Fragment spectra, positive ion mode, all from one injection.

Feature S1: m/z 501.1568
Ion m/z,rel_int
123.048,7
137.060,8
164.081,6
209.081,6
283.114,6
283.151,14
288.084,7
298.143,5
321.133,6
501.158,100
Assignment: C20H30NaO13+; most likely C20H30O13 as [M+Na]+. No structure assigned. A better scan would help confirm this. Confidence 0.72. RT = 159 s.
Peak assignments: 137.060 C8H9O2+; 209.081 C11H13O4+; 283.114 C12H20NaO6+; 283.151 C13H24NaO5+; 288.084 C12H16O8+•; 298.143 C15H22O6+•; 321.133 C17H21O6+ (C3H9NaO7 lost); 501.158 C20H30NaO13+ (precursor)

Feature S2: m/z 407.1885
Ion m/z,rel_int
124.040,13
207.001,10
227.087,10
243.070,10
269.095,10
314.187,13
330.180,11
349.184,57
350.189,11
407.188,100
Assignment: Low-mass fragments fit 124.040 C6H6NO2+. No formula scored well. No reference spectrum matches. RT = 173 s

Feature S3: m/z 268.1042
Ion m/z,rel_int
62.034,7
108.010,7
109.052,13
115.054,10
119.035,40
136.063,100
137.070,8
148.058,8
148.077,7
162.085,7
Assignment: C10H14N5O4+; most likely C10H13N5O4 as [M+H]+. No structure assigned. Class: Purine nucleosides. Confidence 0.88. RT = 41 s.
Peak assignments: 109.052 C4H5N4+ (C6H9NO4 lost); 137.070 C7H9N2O+ (C3H5N3O3 lost)

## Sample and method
Organism listed for the study: Homo sapiens
Instrument: maXis
Study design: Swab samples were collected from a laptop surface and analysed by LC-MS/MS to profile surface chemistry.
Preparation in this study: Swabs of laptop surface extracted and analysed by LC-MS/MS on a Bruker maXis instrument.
Material: laptop surface swab
Setting: laptop surface
Study: laptop v3
Tags: Laptop
